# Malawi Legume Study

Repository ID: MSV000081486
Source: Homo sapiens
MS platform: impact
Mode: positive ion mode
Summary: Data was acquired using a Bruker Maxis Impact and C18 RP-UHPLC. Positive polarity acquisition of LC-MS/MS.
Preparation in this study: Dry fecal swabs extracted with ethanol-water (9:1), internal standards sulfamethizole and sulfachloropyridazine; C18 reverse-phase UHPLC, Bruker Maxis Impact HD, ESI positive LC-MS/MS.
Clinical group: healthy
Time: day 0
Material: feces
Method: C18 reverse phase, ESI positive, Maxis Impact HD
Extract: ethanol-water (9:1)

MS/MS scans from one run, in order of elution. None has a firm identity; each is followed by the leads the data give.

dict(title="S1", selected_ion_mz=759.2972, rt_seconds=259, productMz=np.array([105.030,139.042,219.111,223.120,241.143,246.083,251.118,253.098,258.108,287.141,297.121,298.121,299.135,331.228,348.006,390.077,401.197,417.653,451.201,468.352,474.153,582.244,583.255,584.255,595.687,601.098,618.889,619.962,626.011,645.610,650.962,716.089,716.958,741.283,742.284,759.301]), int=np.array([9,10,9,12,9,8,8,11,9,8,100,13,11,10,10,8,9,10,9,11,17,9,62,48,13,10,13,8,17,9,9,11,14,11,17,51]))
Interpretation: Mass differences fit H2O to 741.283. Tentative formulas, best first: C37H47N2O15+ (66% of fragment height). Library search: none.

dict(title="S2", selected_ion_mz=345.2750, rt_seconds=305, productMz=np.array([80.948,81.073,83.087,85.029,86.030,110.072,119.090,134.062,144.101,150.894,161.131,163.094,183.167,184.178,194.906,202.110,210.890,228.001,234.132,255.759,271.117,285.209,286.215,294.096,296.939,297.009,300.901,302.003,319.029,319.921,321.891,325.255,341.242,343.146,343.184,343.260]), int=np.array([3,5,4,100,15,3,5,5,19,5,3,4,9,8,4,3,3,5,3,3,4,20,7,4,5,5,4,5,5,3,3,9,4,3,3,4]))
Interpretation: Best ion formula, uncertain: C18H37N2O4+.
Peak assignments: m/z 144.101 C7H14NO2+ | m/z 85.029 C4H5O2+

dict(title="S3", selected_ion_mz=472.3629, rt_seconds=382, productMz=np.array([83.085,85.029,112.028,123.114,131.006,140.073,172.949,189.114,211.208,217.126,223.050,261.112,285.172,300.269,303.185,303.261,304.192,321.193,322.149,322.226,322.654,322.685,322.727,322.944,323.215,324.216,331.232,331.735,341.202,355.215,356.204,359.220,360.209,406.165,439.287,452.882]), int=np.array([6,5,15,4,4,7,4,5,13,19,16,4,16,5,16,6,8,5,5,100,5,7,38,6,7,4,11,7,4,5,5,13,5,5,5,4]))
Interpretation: Low-mass fragments fit 85.029 C4H5O2+, 83.085 C6H11+. No formula scored well. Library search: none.

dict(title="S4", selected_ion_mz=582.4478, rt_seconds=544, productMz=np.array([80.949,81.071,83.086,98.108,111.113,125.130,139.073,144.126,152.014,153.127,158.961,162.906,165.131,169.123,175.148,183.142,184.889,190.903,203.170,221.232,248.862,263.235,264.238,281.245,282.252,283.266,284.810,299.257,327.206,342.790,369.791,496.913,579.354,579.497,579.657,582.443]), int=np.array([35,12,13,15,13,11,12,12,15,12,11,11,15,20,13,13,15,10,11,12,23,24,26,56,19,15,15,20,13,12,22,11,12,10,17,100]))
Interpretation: Low-mass fragments fit 83.086 C6H11+, 81.071 C6H9+. No formula scored well. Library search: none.
